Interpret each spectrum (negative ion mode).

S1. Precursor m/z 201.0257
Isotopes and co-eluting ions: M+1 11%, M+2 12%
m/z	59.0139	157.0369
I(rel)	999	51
Ranked ion formulas (unconfirmed): C5H13O4S2-, score 0.09. tR 277 s. Collision energy 77.

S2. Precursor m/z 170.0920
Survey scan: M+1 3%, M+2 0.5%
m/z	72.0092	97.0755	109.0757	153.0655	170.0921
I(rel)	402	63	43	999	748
Neutral losses: NH3 to 153.0655. tR 277 s. Collision energy 77.

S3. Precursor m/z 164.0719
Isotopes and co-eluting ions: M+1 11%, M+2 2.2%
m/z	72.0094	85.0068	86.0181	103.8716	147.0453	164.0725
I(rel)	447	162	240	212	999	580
[M-H]- of C9H11NO2; a weak lead is Phenylalanine, NC(Cc1ccccc1)C(=O)O or something close to it. tR 279 s. Collision energy 77.
Candidates for C9H11NO2 [M-H]-, with the chance of each: Phenylalanine, NC(Cc1ccccc1)C(=O)O, p=0.48; none of these, p=0.52
Assigned peaks: 164.0725: C9H10NO2- precursor; 147.0453: C9H7O2- (loss of NH3); 72.0094: C2H2NO2- (loss of C7H8)

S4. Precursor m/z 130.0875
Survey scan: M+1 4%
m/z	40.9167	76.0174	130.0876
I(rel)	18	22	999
Ion formula C6H12NO2-; adduct and structure open. This scan alone may not settle the call. tR 276 s. Collision energy 77.

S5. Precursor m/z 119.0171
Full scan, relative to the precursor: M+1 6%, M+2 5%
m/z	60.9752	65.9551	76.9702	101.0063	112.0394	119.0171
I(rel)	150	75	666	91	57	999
Ion formula probably C4H7O2S-. Likely class: Sulfonyls. tR 280 s. Collision energy 77.
Assigned peaks: 119.0171: C4H7O2S- precursor; 101.0063: C4H5OS- (loss of H2O); 76.9702: CHO2S- (loss of C3H6); 60.9752: CHOS- (loss of C3H6O)

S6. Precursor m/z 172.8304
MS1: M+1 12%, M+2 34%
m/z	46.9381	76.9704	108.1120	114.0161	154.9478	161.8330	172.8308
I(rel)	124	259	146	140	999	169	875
Reads as inorganic or metal-containing ion. tR 276 s. Collision energy 77.

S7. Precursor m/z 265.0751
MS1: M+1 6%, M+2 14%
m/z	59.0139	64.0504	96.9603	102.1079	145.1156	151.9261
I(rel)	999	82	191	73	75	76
Ion formula C10H17O6S-; adduct and structure open. This scan alone may not settle the call. tR 278 s. Collision energy 77.
Assigned peaks: 96.9603: HO4S-; 59.0139: C2H3O2-

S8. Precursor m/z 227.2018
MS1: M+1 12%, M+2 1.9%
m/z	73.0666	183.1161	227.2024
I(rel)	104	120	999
Ion formula C14H27O2-; adduct and structure open. This scan alone may not settle the call. tR 279 s. Collision energy 77.

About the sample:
Mass spectrometer: Thermo Orbitrap Exploris 240
Run type: pooled QC
Sample: material: Bacterial cells
Title: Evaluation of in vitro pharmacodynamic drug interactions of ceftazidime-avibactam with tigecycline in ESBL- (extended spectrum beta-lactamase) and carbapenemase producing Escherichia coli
